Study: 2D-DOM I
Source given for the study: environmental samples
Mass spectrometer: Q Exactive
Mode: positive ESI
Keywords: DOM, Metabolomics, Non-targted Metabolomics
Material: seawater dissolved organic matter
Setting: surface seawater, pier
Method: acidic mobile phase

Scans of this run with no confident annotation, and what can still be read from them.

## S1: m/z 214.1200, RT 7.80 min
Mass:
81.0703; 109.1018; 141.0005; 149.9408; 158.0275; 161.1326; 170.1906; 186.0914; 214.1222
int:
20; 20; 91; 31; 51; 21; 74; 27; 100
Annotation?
Ion formula C12H17NNaO+; adduct and structure open. Another ion of the same compound would help confirm this.

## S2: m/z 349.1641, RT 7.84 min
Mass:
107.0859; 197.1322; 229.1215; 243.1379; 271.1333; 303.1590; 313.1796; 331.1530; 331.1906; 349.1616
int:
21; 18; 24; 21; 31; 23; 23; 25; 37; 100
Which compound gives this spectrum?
Ion formula C19H25O6+; adduct and structure open. Confidence 1.00.
Annotated peaks: 349.1616: C19H25O6+ (precursor); 303.1590: C18H23O4+; 271.1333: C17H19O3+; 243.1379: C16H19O2+; 197.1322: C15H17+; 107.0859: C8H11+

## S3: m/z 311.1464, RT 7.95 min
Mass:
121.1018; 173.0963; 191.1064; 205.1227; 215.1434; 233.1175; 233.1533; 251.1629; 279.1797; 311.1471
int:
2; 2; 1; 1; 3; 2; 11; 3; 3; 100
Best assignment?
Fragments with one fitting formula: 121.1018 C9H13+. No formula scored well. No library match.

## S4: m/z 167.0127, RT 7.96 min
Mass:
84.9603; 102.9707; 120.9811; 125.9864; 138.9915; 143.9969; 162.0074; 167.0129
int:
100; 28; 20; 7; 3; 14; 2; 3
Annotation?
Reads as inorganic or metal-containing ion. Confidence 0.80.

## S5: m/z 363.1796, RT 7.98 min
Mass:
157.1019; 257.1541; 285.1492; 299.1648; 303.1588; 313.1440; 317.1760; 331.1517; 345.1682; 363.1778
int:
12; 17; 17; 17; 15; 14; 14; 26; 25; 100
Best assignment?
Neutral losses: CH2O2 to 317.1760, C2H4O2 to 303.1588, CH2O2 + H2O to 299.1648. Fragments with one fitting formula: 157.1019 C12H13+. No formula scored well. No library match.

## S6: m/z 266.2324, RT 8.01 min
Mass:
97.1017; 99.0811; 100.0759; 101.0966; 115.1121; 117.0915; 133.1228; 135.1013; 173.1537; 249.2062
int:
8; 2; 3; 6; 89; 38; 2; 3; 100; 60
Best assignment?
[M+NH4]+ of C13H28O4, probably Tri(propylene glycol) butyl ether, CCCCOCC(C)OCC(C)OCC(C)O. Class: Organooxygen compounds. Confidence 0.71.
Possible structures for C13H28O4 [M+NH4]+ (probability): 71% Tri(propylene glycol) butyl ether, CCCCOCC(C)OCC(C)OCC(C)O; 8% 3-[3-(3-butoxypropoxy)propoxy]propan-1-ol, CCCCOCCCOCCCOCCCO; 21% none of these
Annotated peaks: 249.2062: C13H29O4+; 173.1537: C10H21O2+ (*C(C)COC(C)COCCCC); 117.0915: C6H13O2+ (*CC(C)OCC(C)O); 115.1121: C7H15O+ (*C(C)COCCCC); 101.0966: C6H13O+; 97.1017: C7H13+

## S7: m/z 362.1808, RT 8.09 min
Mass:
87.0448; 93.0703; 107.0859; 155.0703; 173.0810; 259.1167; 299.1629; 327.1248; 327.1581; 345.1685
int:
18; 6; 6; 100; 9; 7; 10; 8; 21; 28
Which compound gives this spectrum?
[M+NH4]+ of C16H24O8; a weak lead is CC1CC(=O)OC(C)CC(=O)OC(C)CC(=O)OC(C)CC(=O)O1 or something close to it. Confidence 0.50.
Possible structures for C16H24O8 [M+NH4]+ (probability): 34% CC1CC(=O)OC(C)CC(=O)OC(C)CC(=O)OC(C)CC(=O)O1; 66% none of these
Annotated peaks: 173.0810: C8H13O4+; 155.0703: C8H11O3+; 107.0859: C8H11+; 93.0703: C7H9+; 87.0448: C4H7O2+

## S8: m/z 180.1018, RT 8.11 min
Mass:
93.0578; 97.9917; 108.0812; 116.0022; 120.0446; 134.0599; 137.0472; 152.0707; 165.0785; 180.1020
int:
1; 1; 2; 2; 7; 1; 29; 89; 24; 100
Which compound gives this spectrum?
Tentatively ethyl 4-(methylamino)benzoate, CCOC(=O)c1ccc(NC)cc1 (C10H13NO2, [M+H]+). Confidence 0.54.
Possible structures for C10H13NO2 [M+H]+ (probability): 54% ethyl 4-(methylamino)benzoate, CCOC(=O)c1ccc(NC)cc1; 46% none of these
Annotated peaks: 180.1020: C10H14NO2+ (precursor); 165.0785: C9H11NO2+•; 152.0707: C8H10NO2+; 137.0472: C7H7NO2+•; 120.0446: C7H6NO+

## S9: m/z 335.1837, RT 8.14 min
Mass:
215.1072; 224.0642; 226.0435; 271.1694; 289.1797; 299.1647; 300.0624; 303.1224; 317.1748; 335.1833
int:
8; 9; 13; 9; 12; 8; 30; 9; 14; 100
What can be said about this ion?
Neutral losses: H2O to 317.1748, CH2O2 to 289.1797, CH2O2 + H2O to 271.1694. No formula scored well. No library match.

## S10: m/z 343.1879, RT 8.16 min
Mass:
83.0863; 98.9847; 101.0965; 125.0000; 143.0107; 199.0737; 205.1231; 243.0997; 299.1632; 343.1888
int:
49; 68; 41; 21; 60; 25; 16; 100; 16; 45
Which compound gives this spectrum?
Tentatively bis(2-butoxyethyl) 2-hydroxyethyl phosphate, CCCCOCCOP(=O)(OCCO)OCCOCCCC (C14H31O7P, [M+H]+). Confidence 0.59.
Possible structures for C14H31O7P [M+H]+ (probability): 59% bis(2-butoxyethyl) 2-hydroxyethyl phosphate, CCCCOCCOP(=O)(OCCO)OCCOCCCC; 5% CCCCOCCOCCOP(=O)(O)OCCOCCCC (in silico); 36% none of these
Annotated peaks: 343.1888: C14H32O7P+ (precursor); 299.1632: C12H28O6P+; 243.0997: C8H20O6P+; 205.1231: C13H17O2+; 199.0737: C6H16O5P+; 143.0107: C2H8O5P+; 125.0000: C2H6O4P+; 101.0965: C6H13O+; 98.9847: H4O4P+; 83.0863: C6H11+

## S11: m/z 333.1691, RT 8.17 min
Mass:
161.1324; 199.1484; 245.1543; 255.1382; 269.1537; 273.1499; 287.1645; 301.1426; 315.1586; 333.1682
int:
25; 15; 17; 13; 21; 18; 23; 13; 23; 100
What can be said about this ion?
Neutral losses: H2O to 315.1586, CH4O to 301.1426, CH2O2 to 287.1645, CH2O2 + H2O to 269.1537. Fragments with one fitting formula: 161.1324 C12H17+. No formula scored well. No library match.

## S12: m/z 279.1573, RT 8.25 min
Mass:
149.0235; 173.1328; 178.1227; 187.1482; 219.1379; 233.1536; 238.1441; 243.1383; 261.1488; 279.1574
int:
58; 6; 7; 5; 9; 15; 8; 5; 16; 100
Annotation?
Ion formula probably C14H24NaO4+. Another ion of the same compound would help confirm this.

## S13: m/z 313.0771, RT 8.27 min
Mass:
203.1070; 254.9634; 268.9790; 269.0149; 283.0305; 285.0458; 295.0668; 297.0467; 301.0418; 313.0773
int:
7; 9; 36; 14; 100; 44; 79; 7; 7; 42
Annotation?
Neutral losses: H2O to 295.0668, C2H4 to 285.0458. Formula candidates: C14H18ClN2O2S+ 0.38. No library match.

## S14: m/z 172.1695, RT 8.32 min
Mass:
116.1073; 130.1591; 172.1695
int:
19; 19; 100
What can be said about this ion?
C10H22NO+; most likely C10H21NO as [M+H]+. No structure assigned. Class: Carboxylic acids and derivatives. Confidence 0.99.
Possible structures for C10H21NO [M+H]+ (probability): 39% N,N-Dibutylacetamide, CCCCN(CCCC)C(C)=O; 61% none of these
Annotated peaks: 172.1695: C10H22NO+ (precursor); 130.1591: C8H20N+; 116.1073: C6H14NO+

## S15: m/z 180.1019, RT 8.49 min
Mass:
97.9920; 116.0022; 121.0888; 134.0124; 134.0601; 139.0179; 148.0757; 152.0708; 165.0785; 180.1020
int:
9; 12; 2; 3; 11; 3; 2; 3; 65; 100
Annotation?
Tentatively ethyl 4-(methylamino)benzoate, CCOC(=O)c1ccc(NC)cc1 (C10H13NO2, [M+H]+). Class: Benzene and substituted derivatives. Confidence 0.59.
Possible structures for C10H13NO2 [M+H]+ (probability): 59% ethyl 4-(methylamino)benzoate, CCOC(=O)c1ccc(NC)cc1; 4% methyl 4-(dimethylamino)benzoate, COC(=O)c1ccc(N(C)C)cc1; 37% none of these
Annotated peaks: 180.1020: C10H14NO2+ (precursor); 165.0785: C9H11NO2+•; 152.0708: C8H10NO2+; 134.0601: C8H8NO+

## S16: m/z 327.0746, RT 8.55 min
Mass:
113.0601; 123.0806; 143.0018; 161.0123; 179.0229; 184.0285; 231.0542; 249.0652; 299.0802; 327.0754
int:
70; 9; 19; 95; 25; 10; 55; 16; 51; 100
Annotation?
Reads as metal adduct ion. Confidence 0.53.

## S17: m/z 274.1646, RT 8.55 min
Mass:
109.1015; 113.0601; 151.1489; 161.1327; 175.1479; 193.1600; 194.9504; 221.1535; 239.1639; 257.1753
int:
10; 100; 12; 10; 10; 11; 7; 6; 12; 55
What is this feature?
Ion formula probably C13H24NO5+. A better scan would help confirm this. Confidence 0.87.
Annotated peaks: 161.1327: C12H17+; 151.1489: C11H19+; 113.0601: C6H9O2+; 109.1015: C8H13+

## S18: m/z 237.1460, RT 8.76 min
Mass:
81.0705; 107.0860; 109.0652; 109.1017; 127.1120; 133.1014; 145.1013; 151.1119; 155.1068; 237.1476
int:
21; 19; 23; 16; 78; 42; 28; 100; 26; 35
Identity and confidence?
Ion formula probably C12H22NaO3+. The call may need more than this one scan. Confidence 0.77.
Annotated peaks: 237.1476: C12H22NaO3+ (precursor); 155.1068: C9H15O2+; 151.1119: C10H15O+; 145.1013: C11H13+; 133.1014: C10H13+; 127.1120: C8H15O+; 109.1017: C8H13+; 109.0652: C7H9O+; 107.0860: C8H11+; 81.0705: C6H9+

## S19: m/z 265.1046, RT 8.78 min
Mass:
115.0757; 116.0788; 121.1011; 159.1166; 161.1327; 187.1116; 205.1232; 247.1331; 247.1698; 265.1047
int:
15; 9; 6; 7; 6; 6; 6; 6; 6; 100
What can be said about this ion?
Ion formula probably C12H18NaO5+. A better scan would help confirm this.

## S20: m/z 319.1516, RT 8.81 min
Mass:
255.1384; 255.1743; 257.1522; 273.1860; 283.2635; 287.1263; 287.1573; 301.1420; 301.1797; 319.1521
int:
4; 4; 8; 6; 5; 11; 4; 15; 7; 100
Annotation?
Ion formula probably C16H24NaO5+. Confidence 0.89.
Annotated peaks: 319.1521: C16H24NaO5+ (precursor); 301.1420: C16H22NaO4+; 287.1263: C15H20NaO4+; 257.1522: C15H22NaO2+

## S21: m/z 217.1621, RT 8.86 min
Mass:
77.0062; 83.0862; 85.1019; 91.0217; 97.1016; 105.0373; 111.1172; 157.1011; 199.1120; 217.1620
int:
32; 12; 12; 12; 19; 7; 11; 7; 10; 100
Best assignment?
C12H25OS+; most likely C12H24OS as [M+H]+. No structure assigned. A better scan would help confirm this. Confidence 0.85.
Annotated peaks: 217.1620: C12H25OS+ (precursor); 111.1172: C8H15+; 105.0373: C4H9OS+; 97.1016: C7H13+; 91.0217: C3H7OS+; 85.1019: C6H13+; 83.0862: C6H11+; 77.0062: C2H5OS+

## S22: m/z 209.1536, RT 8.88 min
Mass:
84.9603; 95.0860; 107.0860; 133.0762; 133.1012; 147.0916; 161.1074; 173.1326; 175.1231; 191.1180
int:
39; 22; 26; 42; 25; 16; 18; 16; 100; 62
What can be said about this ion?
C13H21O2+; most likely C13H20O2 as [M+H]+. No structure assigned. Some main peaks are unassigned, so the spectrum may be mixed.

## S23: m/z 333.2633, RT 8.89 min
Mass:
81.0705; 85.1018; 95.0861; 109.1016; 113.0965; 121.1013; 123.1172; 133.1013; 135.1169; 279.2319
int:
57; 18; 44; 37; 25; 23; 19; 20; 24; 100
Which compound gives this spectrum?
C18H37O5+; most likely C18H36O5 as [M+H]+. No structure assigned. Confidence 1.00.
Possible structures for C18H36O5 [M+H]+ (probability): 9% 9,11,12-trihydroxyoctadecanoic acid, CCCCCCC(O)C(O)CC(O)CCCCCCCC(=O)O; 6% 10,11,12-trihydroxyoctadecanoic acid, CCCCCCC(O)C(O)C(O)CCCCCCCCC(=O)O; 5% 9,10,12-trihydroxyoctadecanoic acid, CCCCCCC(O)CC(O)C(O)CCCCCCCC(=O)O; 80% none of these
Annotated peaks: 279.2319: C18H31O2+; 135.1169: C10H15+; 133.1013: C10H13+; 123.1172: C9H15+; 121.1013: C9H13+; 113.0965: C7H13O+; 109.1016: C8H13+; 95.0861: C7H11+; 85.1018: C6H13+; 81.0705: C6H9+

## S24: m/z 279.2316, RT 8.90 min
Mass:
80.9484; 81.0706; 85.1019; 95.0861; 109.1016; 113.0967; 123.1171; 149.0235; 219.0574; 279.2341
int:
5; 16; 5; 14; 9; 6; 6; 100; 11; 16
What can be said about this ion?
Ion formula C18H31O2+; adduct and structure open. Some main peaks are unassigned, so the spectrum may be mixed.

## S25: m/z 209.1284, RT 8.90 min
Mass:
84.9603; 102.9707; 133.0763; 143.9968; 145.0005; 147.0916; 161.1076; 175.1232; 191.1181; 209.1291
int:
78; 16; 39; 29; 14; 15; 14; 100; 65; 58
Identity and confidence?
Ion formula C11H17N2O2+; adduct and structure open.

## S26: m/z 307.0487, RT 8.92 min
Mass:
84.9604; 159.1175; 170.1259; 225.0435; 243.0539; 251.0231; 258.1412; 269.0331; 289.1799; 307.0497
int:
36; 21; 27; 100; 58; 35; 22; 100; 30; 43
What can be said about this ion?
Reads as metal adduct ion. A better scan would help confirm this. Confidence 0.86.

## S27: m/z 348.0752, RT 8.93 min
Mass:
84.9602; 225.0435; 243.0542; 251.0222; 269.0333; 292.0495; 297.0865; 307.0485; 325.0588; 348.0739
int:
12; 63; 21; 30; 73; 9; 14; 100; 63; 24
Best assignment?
Reads as metal adduct ion. Confidence 0.64.

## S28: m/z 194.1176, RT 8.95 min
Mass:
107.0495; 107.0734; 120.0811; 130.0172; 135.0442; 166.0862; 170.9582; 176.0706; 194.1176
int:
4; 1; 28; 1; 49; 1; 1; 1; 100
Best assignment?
Ion formula C11H16NO2+; adduct and structure open. A better scan would help confirm this. Confidence 0.98.
Annotated peaks: 194.1176: C11H16NO2+ (precursor); 135.0442: C8H7O2+; 120.0811: C8H10N+; 107.0495: C7H7O+

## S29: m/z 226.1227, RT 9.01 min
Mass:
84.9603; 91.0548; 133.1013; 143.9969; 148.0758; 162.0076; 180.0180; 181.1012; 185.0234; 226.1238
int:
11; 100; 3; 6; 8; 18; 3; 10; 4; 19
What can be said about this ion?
Ion formula probably C15H16NO+. Confidence 0.82.
Annotated peaks: 226.1238: C15H16NO+ (precursor); 181.1012: C14H13+; 148.0758: C9H10NO+; 91.0548: C7H7+

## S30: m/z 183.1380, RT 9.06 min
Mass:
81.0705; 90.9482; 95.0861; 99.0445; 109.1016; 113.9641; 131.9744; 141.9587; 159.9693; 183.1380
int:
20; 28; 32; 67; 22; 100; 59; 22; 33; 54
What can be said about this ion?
C11H19O2+; most likely C11H18O2 as [M+H]+. No structure assigned. Some main peaks are unassigned, so the spectrum may be mixed.

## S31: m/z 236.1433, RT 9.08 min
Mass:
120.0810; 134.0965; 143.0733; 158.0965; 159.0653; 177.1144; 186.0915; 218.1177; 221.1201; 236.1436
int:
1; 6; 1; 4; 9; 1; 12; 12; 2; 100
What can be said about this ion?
Neutral losses: C6H6 to 158.0965. Fragments with one fitting formula: 158.0965 C11H12N+. No formula scored well. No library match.

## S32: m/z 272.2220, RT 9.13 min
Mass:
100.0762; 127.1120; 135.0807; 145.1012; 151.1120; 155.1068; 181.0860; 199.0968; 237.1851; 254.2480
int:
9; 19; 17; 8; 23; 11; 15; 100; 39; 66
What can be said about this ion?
Ion formula probably C15H30NO3+. Some main peaks are unassigned, so the spectrum may be mixed.

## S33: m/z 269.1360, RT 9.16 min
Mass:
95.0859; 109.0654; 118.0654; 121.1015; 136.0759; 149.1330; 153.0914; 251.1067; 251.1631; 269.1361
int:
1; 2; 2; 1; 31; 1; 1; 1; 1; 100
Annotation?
Ion formula probably C12H22NaO5+. Another ion of the same compound would help confirm this.

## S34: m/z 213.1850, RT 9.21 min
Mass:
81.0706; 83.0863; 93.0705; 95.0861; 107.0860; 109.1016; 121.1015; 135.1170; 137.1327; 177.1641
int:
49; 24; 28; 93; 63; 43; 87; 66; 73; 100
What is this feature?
C13H25O2+; most likely C13H24O2 as [M+H]+. No structure assigned. Confidence 0.90.
Annotated peaks: 177.1641: C13H21+; 137.1327: C10H17+; 135.1170: C10H15+; 109.1016: C8H13+; 107.0860: C8H11+; 95.0861: C7H11+; 93.0705: C7H9+; 83.0863: C6H11+; 81.0706: C6H9+
